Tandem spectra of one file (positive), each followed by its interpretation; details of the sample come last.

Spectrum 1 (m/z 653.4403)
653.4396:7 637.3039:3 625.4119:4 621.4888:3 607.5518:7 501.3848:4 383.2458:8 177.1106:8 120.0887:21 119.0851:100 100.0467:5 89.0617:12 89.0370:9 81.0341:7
Tentative composition C40H61O7+. This ion alone may not settle the call. Confidence 0.68. tR 10.0 min.
Peaks:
  m/z 81.0341 C5H5O+
  m/z 119.0851 C9H11+
  m/z 653.4396 precursor

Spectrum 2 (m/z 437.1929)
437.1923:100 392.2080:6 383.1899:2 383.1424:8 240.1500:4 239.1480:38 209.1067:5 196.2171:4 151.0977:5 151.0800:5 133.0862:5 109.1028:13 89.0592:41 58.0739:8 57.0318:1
Tentative composition C24H30NaO6+. A better scan would help confirm this. Confidence 0.83. tR 10.1 min.
Peaks:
  m/z 239.1480 C10H23O6+ (C14H7Na lost)
  m/z 437.1923 precursor

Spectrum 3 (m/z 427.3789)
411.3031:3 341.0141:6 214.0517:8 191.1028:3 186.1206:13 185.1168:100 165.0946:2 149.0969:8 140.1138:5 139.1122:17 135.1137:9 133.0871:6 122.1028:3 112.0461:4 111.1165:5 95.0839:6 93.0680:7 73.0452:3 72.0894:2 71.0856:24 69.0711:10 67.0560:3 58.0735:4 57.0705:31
Tentative composition C26H51O4+. A better scan would help confirm this. Confidence 0.87. tR 10.2 min.
Candidates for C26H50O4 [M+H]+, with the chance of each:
  2-dodecanoyloxyethyl dodecanoate, CCCCCCCCCCCC(=O)OCCOC(=O)CCCCCCCCCCC 7%
  [(2R)-2-hydroxy-3-(3-methylbutoxy)propyl] octadec-2-enoate, CCCCCCCCCCCCCCCC=CC(=O)OCC(O)COCCC(C)C 4%
  other 89%
Peaks:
  m/z 57.0705 C4H9+
  m/z 71.0856 C5H11+
  m/z 111.1165 C8H15+
  m/z 139.1122 C9H15O+
  m/z 149.0969 C10H13O+
  m/z 185.1168 C10H17O3+

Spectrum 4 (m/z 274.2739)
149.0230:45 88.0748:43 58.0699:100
Composition C16H36NO2+; not identified further. A better scan would help confirm this. Some main peaks are unassigned, so the spectrum may be mixed. tR 10.2 min.

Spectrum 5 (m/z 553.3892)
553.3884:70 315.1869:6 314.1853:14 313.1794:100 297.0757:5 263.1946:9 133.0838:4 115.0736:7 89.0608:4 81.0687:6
Tentative composition C30H58NaO5S+. Confidence 0.71. tR 10.2 min.
Candidates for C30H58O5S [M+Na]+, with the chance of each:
  Didodecyl 3,3'-sulphinylbispropionate, CCCCCCCCCCCCOC(=O)CC[S+]([O-])CCC(=O)OCCCCCCCCCCCC 20%
  other 80%
Peaks:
  m/z 313.1794 C15H30NaO3S+
  m/z 553.3884 precursor

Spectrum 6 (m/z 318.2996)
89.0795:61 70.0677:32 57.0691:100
Composition C18H40NO3+; not identified further. Confidence 0.95. tR 10.3 min.
Candidates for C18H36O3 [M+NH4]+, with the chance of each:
  2-hydroxyoctadecanoate, CCCCCCCCCCCCCCCCC(O)C(=O)O 19%
  other 81%
Peaks:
  m/z 57.0691 C4H9+

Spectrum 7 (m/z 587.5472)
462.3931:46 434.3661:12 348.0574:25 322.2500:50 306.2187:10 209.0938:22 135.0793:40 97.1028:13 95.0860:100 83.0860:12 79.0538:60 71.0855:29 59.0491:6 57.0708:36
Low-mass fragments fit 95.0860 C7H11+, 83.0860 C6H11+, 79.0538 C6H7+, 71.0855 C5H11+, 59.0491 C3H7O+. No formula scored well. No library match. tR 10.4 min.

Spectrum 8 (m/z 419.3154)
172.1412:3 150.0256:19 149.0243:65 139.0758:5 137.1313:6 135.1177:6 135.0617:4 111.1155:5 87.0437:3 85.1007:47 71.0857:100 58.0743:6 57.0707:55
Low-mass fragments fit 85.1007 C6H13+, 71.0857 C5H11+, 57.0707 C4H9+. No formula scored well. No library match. tR 10.4 min.

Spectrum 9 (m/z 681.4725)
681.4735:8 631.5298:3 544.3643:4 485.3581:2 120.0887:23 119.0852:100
Tentative composition C42H65O7+. This ion alone may not settle the call. Confidence 0.63. tR 10.5 min.
Peaks:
  m/z 119.0852 C9H11+
  m/z 681.4735 precursor

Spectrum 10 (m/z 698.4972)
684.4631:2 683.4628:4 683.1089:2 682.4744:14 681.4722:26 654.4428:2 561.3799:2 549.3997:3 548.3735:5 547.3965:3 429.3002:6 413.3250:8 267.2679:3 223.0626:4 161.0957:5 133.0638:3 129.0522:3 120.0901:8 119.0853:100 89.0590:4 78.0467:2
Tentative composition C42H68NO7+. Confidence 0.72. tR 10.6 min.
Candidates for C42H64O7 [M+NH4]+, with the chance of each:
  CCCCCCCCCCCCCCCCCC(=O)OCC(O)C1OC(c2ccc(C)c(C)c2)OC2COC(c3ccc(C)c(C)c3)OC21 33%
  other 67%
Peaks:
  m/z 119.0853 C9H11+
  m/z 161.0957 C11H13O+
  m/z 413.3250 C24H45O5+
  m/z 429.3002 C27H41O4+
  m/z 681.4722 C42H65O7+ (NH3 lost)

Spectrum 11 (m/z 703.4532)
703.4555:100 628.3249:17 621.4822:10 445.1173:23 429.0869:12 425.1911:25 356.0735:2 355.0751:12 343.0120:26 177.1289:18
Tentative composition C42H64NaO7+. A better scan would help confirm this. tR 10.6 min.

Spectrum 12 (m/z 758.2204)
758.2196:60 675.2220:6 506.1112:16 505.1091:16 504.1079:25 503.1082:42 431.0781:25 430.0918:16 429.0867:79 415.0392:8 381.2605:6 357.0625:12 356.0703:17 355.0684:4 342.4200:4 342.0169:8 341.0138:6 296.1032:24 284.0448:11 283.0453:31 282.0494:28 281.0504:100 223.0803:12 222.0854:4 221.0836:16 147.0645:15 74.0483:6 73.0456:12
Likely siloxane background ion. A better scan would help confirm this. Confidence 0.93. tR 10.6 min.

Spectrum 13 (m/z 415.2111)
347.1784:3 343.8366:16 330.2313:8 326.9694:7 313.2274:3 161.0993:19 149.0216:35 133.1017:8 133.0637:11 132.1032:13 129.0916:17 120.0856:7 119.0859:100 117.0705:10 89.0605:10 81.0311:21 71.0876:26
Tentatively Austinoneol, C=C1C2(C)CC3=C(C)C4(C=CC(=O)OC4(C)C)CCC3(C)C1(C(=O)OC)C(=O)C2O (C24H30O6, [M+H]+). tR 10.6 min.

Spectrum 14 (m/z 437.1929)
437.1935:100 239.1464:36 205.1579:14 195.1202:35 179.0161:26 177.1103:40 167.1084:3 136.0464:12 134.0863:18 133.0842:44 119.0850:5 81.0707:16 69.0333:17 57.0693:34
Composition C24H30NaO6+; not identified further. A better scan would help confirm this. tR 10.8 min.

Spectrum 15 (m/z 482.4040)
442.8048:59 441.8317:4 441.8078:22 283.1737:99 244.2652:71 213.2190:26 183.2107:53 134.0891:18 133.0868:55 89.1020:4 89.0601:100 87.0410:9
Ion C25H56NO7+, likely [M+NH4]+ of C25H52O7; structure open. Class: Organooxygen compounds. A better scan would help confirm this. Confidence 0.91. tR 10.9 min.
Candidates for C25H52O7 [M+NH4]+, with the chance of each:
  CCCCCCCCCCCCCOCCOCCOCCOCCOCCOCCO 30%
  CCCCCCCCCCCC(C)OCCOCCOCCOCCOCCOCCO (in silico) 4%
  CC(C)CCCCCCCCCCOCCOCCOCCOCCOCCOCCO 3%
  other 63%
Peaks:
  m/z 183.2107 C13H27+
  m/z 283.1737 C12H27O7+ (C13H29N lost)

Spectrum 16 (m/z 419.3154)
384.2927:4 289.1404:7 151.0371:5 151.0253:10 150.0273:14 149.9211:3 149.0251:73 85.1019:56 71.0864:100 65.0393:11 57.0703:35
Ion C26H43O4+, likely [M+H]+ of C26H42O4; structure open. Class: Benzene and substituted derivatives. A better scan would help confirm this. Confidence 0.88. tR 11.1 min.
Candidates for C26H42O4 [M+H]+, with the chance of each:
  Bis(3,5,5-trimethylhexyl) phthalate, CC(CCOC(=O)c1ccccc1C(=O)OCCC(C)CC(C)(C)C)CC(C)(C)C 12%
  Diisononyl phthalate, CC(C)CCCCCCOC(=O)c1ccccc1C(=O)OCCCCCCC(C)C 11%
  CC(C)CCCCCCCOC(=O)c1ccccc1C(=O)OCCCCCC(C)C 3%
  other 74%
Peaks:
  m/z 57.0703 C4H9+
  m/z 65.0393 C5H5+
  m/z 71.0864 C5H11+
  m/z 85.1019 C6H13+

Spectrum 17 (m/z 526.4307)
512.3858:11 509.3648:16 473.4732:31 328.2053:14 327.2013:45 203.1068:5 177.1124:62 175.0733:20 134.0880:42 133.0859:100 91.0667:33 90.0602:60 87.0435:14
Composition C27H60NO8+; not identified further. A better scan would help confirm this. tR 11.1 min.

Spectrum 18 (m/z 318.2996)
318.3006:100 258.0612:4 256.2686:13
Tentative composition C18H40NO3+. A better scan would help confirm this. tR 11.2 min.

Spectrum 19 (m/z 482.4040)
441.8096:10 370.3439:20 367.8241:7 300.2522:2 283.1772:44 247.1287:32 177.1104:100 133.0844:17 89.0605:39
Tentative composition C25H56NO7+. A better scan would help confirm this. tR 11.4 min.

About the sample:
Species: Tunicata
Mass spectrometer: 6545 Q-TOF LC/MS
Preparation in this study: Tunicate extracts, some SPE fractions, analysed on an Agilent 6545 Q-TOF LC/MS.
Method: Agilent 6545 Q-TOF LC/MS
Material: tunicate
Dataset: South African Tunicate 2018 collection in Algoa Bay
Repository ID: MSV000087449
